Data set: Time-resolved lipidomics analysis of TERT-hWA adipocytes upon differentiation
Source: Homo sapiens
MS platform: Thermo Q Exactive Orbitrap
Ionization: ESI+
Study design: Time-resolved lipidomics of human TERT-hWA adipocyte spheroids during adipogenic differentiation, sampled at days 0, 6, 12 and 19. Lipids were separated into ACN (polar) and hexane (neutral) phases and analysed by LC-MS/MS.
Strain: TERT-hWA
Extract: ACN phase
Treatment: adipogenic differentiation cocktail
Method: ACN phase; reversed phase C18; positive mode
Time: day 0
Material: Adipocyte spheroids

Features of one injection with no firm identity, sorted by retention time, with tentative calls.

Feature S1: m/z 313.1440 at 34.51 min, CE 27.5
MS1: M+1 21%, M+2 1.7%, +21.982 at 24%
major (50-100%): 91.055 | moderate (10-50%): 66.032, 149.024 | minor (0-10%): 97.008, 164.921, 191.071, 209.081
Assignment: Likely Benzyl butyl phthalate, CCCCOC(=O)c1ccccc1C(=O)OCc1ccccc1 or a close isomer (C19H20O4, [M+H]+).
Chance of each structure for C19H20O4 [M+H]+: 0.82 Benzyl butyl phthalate, CCCCOC(=O)c1ccccc1C(=O)OCc1ccccc1 | 0.18 not listed
Peak formulas, by exact mass: 149.024 C8H5O3+ loss of C11H16O | 91.055 C7H7+

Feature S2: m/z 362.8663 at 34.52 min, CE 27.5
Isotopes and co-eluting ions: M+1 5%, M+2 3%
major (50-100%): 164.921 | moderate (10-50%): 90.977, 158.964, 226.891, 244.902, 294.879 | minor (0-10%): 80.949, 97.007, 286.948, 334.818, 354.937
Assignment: Reads as inorganic or metal-containing ion.

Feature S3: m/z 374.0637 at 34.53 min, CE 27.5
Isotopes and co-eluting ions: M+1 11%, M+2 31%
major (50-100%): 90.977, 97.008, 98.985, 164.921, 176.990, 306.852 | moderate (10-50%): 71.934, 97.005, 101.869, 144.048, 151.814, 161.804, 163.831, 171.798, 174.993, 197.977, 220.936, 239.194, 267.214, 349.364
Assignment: Reads as inorganic or metal-containing ion. This scan alone may not settle the call.

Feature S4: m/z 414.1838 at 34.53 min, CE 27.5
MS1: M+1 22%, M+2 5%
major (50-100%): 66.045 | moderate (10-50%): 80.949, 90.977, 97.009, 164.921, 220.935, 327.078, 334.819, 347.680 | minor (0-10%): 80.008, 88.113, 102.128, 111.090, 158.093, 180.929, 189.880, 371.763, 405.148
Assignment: Small ions: 158.093 C6H12N3O2+, 102.128 C6H16N+, 88.113 C5H14N+.

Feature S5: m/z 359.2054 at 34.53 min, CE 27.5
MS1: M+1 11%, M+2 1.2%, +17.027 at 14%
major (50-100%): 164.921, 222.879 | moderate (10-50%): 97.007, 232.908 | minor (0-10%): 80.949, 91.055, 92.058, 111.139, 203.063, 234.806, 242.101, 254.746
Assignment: Ion formula probably C21H28NO4+. What was isolated is the M+1 isotope of that ion.

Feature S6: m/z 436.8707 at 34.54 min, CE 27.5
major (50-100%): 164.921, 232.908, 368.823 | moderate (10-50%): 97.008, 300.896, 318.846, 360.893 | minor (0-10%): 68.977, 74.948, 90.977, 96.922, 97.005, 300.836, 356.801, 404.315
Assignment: Reads as inorganic or metal-containing ion. The spectrum may be mixed.

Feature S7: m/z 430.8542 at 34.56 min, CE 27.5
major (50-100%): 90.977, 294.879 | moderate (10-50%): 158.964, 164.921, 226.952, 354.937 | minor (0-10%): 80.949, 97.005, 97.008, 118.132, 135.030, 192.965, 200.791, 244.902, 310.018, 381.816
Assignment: Reads as inorganic or metal-containing ion. The spectrum may be mixed.

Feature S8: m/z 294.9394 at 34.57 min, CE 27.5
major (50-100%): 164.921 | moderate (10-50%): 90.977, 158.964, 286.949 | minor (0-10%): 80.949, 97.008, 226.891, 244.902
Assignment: Reads as inorganic or metal-containing ion. This scan alone may not settle the call. The spectrum may be mixed.

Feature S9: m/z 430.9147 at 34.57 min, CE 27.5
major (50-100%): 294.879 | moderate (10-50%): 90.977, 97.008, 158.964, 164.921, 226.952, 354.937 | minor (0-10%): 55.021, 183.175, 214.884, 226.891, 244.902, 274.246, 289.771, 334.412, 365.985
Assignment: Reads as inorganic or metal-containing ion. The spectrum may be mixed.

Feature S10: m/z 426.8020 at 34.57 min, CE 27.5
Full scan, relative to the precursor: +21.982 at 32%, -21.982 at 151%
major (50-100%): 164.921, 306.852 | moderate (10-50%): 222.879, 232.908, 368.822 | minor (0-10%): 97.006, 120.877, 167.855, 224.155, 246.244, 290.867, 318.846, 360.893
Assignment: Reads as inorganic or metal-containing ion.

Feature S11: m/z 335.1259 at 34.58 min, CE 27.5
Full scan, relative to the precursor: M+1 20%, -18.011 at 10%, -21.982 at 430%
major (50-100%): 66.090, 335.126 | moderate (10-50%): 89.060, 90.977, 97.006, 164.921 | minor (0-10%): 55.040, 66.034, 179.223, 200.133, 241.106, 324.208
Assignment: The ion is C19H20NaO4+. Another ion of the same compound would help confirm this. Much of the strong signal is not assigned to this ion.

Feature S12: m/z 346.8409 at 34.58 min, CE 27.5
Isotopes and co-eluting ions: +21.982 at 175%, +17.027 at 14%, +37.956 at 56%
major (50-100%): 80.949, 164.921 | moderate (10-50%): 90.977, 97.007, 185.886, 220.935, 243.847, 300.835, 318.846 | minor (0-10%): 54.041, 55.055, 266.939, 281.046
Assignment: Reads as inorganic or metal-containing ion.

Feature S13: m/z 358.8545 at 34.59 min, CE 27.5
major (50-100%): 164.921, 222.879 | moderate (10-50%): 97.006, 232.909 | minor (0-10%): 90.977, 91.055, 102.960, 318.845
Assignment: Reads as inorganic or metal-containing ion. The spectrum may be mixed.

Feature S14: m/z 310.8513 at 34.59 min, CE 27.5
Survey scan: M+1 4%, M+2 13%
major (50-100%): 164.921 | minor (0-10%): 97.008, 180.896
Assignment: Reads as inorganic or metal-containing ion. This scan alone may not settle the call.

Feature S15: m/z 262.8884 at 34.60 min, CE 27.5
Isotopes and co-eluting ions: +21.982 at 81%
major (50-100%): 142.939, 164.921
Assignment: Reads as inorganic or metal-containing ion.
